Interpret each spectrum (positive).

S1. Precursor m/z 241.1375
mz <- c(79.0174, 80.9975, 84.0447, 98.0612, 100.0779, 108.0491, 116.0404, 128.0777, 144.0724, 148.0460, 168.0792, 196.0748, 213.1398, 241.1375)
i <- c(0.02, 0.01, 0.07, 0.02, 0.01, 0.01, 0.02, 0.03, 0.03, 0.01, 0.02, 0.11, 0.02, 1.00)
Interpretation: Small ions: 84.0447 C4H6NO+, 79.0174 C5H3O+. Formula: undetermined. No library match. Eluted at 0.4 min.

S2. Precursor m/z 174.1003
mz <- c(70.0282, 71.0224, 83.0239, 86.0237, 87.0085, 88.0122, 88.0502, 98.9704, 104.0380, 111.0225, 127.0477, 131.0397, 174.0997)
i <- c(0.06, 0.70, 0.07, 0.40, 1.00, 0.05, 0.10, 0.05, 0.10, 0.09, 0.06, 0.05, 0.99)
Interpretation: Small ions: 83.0239 C3H3N2O+. Formula: undetermined. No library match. Eluted at 0.4 min.

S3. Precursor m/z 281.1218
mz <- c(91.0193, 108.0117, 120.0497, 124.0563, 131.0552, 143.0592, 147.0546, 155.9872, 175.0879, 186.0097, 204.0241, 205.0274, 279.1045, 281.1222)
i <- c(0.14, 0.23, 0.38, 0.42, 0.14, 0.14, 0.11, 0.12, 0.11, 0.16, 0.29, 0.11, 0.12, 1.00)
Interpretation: Formula: undetermined. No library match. Eluted at 2.7 min.

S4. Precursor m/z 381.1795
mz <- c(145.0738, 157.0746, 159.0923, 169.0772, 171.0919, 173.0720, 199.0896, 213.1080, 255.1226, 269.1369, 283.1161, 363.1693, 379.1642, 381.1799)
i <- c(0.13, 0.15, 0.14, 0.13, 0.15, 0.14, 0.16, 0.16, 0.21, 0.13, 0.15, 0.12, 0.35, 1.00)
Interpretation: Neutral losses: H2O to 363.1693. Small ions: 171.0919 C11H11N2+. Formula: undetermined. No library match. Eluted at 2.9 min.

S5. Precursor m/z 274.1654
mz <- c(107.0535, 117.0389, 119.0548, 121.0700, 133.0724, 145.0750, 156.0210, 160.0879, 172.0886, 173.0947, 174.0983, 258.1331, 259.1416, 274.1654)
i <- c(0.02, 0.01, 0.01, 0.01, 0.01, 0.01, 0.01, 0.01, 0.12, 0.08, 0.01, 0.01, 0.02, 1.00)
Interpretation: Formula: undetermined. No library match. Eluted at 3.0 min.

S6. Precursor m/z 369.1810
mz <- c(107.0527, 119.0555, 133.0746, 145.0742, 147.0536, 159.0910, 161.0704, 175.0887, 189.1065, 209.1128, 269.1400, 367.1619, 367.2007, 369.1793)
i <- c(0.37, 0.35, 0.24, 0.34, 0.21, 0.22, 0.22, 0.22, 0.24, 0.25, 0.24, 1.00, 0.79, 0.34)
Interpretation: Best ion formula, uncertain: C21H25N2O4+. This scan alone may not settle the call. Eluted at 3.0 min.

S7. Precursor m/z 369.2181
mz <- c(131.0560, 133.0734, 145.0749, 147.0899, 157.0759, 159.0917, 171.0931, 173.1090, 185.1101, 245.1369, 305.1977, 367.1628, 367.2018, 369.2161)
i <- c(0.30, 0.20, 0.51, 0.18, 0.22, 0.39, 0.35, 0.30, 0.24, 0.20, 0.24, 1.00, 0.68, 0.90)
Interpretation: Small ions: 157.0759 C10H9N2+. Formula: undetermined. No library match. Eluted at 3.1 min.

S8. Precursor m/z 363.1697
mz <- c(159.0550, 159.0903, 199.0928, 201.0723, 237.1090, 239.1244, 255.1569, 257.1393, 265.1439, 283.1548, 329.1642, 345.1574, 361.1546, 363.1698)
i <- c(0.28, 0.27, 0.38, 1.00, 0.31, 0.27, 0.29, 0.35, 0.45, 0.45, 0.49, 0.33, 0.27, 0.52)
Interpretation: Neutral losses: H2O to 345.1574. Small ions: 159.0550 C9H7N2O+. Formula: undetermined. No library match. Eluted at 3.6 min.

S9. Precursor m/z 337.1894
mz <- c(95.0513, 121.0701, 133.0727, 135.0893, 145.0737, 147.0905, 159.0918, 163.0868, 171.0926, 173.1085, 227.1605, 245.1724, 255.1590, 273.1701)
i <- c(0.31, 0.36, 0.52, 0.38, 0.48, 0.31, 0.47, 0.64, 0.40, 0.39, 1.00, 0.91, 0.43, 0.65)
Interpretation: Formula: undetermined. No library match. Eluted at 3.6 min.

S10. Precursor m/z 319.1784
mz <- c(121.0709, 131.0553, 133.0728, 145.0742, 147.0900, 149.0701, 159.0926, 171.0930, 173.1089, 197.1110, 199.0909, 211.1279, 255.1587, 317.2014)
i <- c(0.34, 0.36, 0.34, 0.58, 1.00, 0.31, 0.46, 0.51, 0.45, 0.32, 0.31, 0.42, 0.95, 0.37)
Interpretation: Formula: undetermined. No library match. Eluted at 3.6 min.

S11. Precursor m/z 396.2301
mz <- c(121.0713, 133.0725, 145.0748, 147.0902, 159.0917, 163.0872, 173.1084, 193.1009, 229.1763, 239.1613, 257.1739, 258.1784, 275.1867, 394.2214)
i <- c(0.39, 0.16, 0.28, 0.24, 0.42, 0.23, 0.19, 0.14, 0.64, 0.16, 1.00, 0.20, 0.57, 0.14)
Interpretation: Formula: undetermined. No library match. Eluted at 3.7 min.

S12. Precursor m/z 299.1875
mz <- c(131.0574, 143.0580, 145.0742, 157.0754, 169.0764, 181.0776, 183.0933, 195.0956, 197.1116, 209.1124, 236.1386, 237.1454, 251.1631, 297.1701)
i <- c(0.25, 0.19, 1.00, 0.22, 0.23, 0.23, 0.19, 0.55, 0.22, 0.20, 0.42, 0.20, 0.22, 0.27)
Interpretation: Small ions: 169.0764 C11H9N2+. Formula: undetermined. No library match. Eluted at 3.9 min.

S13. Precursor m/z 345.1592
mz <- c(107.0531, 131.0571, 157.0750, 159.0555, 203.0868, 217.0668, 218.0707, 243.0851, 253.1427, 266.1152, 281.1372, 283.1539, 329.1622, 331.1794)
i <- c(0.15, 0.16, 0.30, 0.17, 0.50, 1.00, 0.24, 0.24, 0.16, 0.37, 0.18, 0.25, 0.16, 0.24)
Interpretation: Formula: undetermined. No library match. Eluted at 4.0 min.

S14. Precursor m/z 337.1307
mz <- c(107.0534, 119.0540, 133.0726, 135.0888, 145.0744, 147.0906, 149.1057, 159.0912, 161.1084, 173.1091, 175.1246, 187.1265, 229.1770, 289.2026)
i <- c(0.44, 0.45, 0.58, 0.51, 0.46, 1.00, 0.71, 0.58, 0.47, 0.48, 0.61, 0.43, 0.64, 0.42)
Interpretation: Formula: undetermined. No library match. Eluted at 4.0 min.

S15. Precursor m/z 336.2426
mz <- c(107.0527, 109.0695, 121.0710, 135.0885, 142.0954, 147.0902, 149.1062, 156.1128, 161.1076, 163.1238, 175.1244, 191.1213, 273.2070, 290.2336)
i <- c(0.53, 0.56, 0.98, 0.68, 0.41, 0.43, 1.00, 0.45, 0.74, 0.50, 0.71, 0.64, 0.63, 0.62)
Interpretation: Small ions: 161.1076 C10H13N2+. Formula: undetermined. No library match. Eluted at 4.3 min.

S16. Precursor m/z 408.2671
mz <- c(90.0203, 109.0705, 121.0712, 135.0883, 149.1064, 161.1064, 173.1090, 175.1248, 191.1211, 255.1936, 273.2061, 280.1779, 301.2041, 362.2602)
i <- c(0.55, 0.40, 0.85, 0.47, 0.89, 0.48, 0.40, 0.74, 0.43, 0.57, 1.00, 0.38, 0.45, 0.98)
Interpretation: Neutral losses: CH2O2 to 362.2602. Formula: undetermined. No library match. Eluted at 4.3 min.

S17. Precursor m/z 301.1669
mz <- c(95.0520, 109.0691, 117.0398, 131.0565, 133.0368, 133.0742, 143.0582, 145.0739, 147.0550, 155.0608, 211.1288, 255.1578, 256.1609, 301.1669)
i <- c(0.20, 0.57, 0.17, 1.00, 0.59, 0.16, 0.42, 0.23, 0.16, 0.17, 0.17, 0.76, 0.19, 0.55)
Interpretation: Small ions: 155.0608 C10H7N2+, 147.0550 C8H7N2O+. Formula: undetermined. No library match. Eluted at 4.5 min.

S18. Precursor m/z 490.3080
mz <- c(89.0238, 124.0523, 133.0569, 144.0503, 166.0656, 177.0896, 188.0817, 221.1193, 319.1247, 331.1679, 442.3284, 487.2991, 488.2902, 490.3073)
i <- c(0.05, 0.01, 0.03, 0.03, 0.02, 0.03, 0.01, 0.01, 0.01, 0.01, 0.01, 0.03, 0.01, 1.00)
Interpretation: Small ions: 166.0656 C12H8N+, 89.0238 C3H5O3+. Formula: undetermined. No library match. Eluted at 5.2 min.

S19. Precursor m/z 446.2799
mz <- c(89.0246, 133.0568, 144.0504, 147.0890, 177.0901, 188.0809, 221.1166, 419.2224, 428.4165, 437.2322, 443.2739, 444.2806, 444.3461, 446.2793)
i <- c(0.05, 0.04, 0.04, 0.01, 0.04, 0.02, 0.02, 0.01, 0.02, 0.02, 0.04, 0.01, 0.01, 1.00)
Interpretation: Formula: undetermined. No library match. Eluted at 5.3 min.

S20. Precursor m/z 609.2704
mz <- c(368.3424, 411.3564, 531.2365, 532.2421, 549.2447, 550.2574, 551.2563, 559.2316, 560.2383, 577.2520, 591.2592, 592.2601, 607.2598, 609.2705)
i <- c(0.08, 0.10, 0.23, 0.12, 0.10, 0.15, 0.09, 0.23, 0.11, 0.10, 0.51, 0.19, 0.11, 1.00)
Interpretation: Best ion formula, uncertain: C34H41O10+. Eluted at 6.1 min.

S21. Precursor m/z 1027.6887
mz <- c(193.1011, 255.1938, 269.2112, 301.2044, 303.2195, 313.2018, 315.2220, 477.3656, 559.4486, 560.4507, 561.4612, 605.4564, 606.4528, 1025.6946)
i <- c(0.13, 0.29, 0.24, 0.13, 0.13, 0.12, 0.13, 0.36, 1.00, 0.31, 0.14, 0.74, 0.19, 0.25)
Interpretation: Formula: undetermined. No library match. Eluted at 6.4 min.

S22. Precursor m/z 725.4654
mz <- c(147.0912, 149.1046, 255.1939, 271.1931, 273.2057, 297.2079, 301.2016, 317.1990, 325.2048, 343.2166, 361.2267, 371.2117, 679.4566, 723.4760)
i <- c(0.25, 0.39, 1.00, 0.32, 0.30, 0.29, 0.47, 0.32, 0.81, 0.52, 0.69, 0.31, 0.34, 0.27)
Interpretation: Formula: undetermined. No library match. Eluted at 6.6 min.

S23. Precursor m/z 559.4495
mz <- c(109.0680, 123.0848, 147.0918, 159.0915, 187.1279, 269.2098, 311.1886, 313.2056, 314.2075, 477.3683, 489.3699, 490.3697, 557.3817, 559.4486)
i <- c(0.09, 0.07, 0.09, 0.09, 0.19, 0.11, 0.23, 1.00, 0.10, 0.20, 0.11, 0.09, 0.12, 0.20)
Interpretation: Formula: undetermined. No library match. Eluted at 6.8 min.

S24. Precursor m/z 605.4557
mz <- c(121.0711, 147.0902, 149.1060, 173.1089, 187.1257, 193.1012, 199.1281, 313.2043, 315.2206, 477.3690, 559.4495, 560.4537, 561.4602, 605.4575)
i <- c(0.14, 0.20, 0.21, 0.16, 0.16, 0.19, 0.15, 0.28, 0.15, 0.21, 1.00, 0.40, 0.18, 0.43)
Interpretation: Neutral losses: CH2O2 to 559.4495. Formula: undetermined. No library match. Eluted at 6.8 min.

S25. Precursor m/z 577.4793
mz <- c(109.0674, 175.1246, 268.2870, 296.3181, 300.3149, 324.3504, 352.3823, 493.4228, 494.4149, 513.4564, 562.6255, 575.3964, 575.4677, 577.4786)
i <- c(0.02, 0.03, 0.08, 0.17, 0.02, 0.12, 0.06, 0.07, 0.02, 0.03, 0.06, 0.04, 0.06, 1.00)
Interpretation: Formula candidates: C31H65N2O7+, score 0.09. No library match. Eluted at 6.9 min.

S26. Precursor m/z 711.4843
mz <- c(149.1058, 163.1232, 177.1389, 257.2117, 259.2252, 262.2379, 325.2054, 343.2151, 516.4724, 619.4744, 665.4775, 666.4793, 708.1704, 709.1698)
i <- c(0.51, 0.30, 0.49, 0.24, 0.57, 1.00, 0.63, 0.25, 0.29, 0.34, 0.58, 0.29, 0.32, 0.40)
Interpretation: Neutral losses: CH2O2 to 665.4775. Small ions: 163.1232 C10H15N2+. Formula: undetermined. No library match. Eluted at 7.0 min.

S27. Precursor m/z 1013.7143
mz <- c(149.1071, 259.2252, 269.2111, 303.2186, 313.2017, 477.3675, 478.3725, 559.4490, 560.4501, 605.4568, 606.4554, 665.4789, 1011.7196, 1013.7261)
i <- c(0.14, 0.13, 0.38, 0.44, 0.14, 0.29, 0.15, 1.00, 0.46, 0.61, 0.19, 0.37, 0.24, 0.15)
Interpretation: Small ions: 149.1071 C9H13N2+. Formula: undetermined. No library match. Eluted at 7.1 min.

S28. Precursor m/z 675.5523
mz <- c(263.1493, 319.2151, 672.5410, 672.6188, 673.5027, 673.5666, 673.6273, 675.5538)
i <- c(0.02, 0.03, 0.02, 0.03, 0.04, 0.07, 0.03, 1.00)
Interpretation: Likely inorganic or metal-containing ion. Eluted at 8.8 min.

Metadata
Sample origin: Trachymyrmex septentrionalis and its fungal garden
Acquired on: impact HD
Latitude and longitude as deposited: 34.93 N, 79.35 W
Extract: dichloromethane:methanol 2:1
Material: fungus garden
Study: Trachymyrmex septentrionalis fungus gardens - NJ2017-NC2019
